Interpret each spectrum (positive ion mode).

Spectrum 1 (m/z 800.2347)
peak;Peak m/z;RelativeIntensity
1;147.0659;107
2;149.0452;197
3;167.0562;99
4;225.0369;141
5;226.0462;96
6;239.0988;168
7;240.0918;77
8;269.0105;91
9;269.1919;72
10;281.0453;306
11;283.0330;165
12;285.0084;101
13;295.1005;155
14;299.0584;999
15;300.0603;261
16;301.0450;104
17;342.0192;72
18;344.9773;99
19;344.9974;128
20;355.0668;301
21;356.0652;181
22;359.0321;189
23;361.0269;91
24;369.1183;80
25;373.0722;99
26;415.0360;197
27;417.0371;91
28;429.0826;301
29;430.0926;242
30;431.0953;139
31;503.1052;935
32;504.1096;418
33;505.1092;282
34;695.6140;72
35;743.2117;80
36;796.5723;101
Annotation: Likely siloxane background ion. A better scan would help confirm this. (p = 0.93). tR 10.8 min.

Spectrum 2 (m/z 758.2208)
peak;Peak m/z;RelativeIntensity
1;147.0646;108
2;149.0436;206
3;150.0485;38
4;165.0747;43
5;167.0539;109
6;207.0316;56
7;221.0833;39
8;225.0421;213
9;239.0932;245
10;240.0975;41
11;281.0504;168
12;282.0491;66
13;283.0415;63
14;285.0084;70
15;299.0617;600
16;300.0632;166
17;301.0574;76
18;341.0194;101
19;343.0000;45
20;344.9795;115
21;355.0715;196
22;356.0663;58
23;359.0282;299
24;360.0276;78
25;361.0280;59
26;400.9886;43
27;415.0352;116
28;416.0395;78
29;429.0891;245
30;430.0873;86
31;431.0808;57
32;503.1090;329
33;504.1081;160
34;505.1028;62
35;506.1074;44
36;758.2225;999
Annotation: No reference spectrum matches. Formula: undetermined. tR 10.8 min.

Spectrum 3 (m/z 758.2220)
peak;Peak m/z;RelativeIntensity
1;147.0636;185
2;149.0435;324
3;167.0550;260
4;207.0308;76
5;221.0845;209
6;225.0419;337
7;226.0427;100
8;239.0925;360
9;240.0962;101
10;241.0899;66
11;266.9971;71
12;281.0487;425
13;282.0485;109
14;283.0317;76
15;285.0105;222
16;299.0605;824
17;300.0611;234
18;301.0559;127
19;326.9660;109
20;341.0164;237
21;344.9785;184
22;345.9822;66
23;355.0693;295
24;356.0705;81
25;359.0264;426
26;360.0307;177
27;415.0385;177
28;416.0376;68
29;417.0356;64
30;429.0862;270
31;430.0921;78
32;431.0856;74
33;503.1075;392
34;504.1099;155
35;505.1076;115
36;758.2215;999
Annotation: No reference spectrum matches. Formula: undetermined. tR 10.8 min.

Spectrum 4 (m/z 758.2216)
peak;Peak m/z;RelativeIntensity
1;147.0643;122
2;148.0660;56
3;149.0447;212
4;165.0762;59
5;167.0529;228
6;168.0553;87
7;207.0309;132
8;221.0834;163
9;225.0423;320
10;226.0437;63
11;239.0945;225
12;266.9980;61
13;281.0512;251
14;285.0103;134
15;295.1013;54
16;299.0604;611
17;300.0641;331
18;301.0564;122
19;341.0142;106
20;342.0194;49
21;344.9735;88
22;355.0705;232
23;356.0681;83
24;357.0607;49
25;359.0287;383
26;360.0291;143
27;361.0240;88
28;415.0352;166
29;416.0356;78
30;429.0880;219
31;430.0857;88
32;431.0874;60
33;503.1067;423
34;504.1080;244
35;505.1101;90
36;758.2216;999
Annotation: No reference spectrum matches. Formula: undetermined. tR 10.9 min.

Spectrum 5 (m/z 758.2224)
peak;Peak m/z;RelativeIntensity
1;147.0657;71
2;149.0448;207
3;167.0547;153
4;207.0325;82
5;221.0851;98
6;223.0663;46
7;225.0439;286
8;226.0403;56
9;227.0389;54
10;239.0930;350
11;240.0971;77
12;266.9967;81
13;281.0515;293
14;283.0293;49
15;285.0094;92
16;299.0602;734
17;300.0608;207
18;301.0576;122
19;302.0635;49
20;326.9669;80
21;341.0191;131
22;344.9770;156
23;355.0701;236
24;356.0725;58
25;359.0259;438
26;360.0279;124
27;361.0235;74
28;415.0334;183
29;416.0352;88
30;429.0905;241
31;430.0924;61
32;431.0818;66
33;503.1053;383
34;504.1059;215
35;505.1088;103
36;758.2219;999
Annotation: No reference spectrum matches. Formula: undetermined. tR 10.9 min.

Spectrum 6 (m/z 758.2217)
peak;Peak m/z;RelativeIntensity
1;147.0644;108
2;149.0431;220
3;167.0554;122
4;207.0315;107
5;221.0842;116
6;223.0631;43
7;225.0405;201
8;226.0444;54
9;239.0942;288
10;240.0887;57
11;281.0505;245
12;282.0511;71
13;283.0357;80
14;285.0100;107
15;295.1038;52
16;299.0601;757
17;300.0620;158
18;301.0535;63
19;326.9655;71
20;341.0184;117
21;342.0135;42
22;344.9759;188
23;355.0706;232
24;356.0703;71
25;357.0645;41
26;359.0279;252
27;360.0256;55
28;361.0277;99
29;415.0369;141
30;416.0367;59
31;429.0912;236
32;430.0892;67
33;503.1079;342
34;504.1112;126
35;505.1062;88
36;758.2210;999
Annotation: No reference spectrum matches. Formula: undetermined. tR 11.1 min.

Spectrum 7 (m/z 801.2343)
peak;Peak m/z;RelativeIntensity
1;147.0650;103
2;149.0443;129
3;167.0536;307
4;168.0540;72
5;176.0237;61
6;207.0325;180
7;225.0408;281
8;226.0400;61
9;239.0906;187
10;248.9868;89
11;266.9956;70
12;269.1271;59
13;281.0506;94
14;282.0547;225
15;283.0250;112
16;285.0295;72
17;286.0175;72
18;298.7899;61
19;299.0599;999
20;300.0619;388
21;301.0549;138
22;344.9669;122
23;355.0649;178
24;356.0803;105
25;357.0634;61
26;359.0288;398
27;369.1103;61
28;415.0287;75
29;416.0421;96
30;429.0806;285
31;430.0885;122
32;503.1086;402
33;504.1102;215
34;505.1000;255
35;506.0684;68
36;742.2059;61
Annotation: Likely siloxane background ion. (p = 0.95). tR 11.2 min.

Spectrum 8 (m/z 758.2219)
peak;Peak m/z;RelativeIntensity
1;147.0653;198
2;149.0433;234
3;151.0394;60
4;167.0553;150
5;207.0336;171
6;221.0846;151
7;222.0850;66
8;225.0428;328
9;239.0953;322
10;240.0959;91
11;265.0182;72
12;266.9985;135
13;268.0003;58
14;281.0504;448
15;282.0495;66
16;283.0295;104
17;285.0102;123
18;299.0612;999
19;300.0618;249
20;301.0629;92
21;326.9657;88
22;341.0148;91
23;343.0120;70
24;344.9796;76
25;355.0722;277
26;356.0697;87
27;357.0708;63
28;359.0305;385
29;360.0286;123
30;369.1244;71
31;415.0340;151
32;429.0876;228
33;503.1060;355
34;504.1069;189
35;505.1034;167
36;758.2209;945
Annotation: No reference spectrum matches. Formula: undetermined. tR 11.4 min.

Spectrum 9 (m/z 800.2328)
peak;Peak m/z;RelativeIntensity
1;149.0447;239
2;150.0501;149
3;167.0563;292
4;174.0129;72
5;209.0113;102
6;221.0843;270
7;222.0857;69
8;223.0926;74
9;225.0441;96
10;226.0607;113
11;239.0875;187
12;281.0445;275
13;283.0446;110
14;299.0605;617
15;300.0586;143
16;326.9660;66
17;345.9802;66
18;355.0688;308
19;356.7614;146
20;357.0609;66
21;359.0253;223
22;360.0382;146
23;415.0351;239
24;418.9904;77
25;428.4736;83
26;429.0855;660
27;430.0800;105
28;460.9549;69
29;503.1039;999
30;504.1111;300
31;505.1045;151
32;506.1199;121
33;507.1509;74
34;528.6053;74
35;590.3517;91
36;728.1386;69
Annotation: Likely siloxane background ion. (p = 0.95). tR 11.4 min.

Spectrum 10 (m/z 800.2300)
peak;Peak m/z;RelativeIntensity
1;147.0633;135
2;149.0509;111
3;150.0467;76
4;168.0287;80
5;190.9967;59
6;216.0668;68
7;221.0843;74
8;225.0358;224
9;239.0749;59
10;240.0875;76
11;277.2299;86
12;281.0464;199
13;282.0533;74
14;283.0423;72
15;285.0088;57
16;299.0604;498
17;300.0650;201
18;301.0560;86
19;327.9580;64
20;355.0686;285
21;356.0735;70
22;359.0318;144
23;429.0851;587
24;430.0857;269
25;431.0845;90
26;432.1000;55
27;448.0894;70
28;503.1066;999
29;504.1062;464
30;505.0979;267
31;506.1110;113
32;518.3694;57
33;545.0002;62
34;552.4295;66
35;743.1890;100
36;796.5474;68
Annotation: Likely siloxane background ion. A better scan would help confirm this. (p = 0.93). tR 11.4 min.

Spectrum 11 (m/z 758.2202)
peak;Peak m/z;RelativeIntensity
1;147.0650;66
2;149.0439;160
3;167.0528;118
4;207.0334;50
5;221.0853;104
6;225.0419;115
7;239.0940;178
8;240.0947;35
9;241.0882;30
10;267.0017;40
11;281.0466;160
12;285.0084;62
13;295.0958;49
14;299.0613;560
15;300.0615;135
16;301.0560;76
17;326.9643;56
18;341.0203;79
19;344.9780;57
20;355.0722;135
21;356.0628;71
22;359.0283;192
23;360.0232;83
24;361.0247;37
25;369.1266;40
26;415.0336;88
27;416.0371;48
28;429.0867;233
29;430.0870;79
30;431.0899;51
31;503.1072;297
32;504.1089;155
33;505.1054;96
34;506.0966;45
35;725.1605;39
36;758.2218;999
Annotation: Likely siloxane background ion. (p = 0.95). tR 11.5 min.

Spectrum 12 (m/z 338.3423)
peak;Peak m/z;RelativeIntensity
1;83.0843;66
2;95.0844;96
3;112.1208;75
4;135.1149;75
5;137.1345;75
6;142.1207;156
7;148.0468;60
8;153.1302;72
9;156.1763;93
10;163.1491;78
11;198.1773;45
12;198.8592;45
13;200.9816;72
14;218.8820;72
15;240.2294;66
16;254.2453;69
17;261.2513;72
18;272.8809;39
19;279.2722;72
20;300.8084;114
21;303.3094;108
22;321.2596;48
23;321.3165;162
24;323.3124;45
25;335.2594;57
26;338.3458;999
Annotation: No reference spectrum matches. Formula: undetermined. tR 11.6 min.

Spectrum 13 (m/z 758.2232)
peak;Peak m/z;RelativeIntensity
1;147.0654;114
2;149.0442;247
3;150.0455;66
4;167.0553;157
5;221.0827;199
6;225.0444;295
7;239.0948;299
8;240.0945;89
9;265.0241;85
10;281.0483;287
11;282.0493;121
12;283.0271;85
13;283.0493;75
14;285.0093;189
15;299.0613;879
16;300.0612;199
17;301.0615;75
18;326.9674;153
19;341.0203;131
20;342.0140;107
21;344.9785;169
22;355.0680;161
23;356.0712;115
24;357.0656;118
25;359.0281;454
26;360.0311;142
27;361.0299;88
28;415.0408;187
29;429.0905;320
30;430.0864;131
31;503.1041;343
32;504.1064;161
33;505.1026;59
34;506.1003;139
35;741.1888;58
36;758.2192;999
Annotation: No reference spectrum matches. Formula: undetermined. tR 11.6 min.

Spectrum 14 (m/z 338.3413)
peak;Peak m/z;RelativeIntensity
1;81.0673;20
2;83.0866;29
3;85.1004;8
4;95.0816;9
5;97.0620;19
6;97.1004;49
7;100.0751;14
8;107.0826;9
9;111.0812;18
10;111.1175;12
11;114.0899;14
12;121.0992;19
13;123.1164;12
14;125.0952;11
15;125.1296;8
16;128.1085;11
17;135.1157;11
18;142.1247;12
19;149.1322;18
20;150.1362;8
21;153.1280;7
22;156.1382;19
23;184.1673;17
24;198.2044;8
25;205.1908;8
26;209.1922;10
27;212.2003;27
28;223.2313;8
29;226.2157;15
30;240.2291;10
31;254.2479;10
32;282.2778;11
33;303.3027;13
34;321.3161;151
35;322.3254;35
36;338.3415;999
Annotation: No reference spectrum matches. Formula: undetermined. tR 11.6 min.

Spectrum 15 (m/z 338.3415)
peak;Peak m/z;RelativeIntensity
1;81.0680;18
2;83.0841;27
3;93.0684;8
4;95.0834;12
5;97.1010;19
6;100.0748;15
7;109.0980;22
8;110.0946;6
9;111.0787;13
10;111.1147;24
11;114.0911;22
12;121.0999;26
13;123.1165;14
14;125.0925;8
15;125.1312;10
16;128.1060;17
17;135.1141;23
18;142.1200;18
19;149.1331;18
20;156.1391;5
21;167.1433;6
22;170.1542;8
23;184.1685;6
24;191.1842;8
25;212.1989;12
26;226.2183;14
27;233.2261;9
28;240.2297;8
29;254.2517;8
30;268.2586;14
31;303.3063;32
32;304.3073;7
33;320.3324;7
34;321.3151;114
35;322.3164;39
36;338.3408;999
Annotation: The ion is C22H44NO+. tR 11.6 min.

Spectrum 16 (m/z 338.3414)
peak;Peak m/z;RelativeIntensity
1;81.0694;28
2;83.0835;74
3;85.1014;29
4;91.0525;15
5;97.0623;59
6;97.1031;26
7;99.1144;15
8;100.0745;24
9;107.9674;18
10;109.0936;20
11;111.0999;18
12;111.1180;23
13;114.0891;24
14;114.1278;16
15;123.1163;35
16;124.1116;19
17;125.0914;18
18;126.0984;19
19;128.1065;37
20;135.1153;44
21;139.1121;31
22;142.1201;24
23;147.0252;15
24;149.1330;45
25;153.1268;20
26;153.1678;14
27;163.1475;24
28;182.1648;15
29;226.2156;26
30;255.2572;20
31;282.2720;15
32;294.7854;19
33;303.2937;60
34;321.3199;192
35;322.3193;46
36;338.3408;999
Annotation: Tentative composition C22H44NO+. tR 11.6 min.

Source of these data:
Acquired on: maXis
Run type: standard
Method: maXis
Material: tiliroside
Study: Standards and Controls Relating to Belizean Sediment Metabolome Analysis
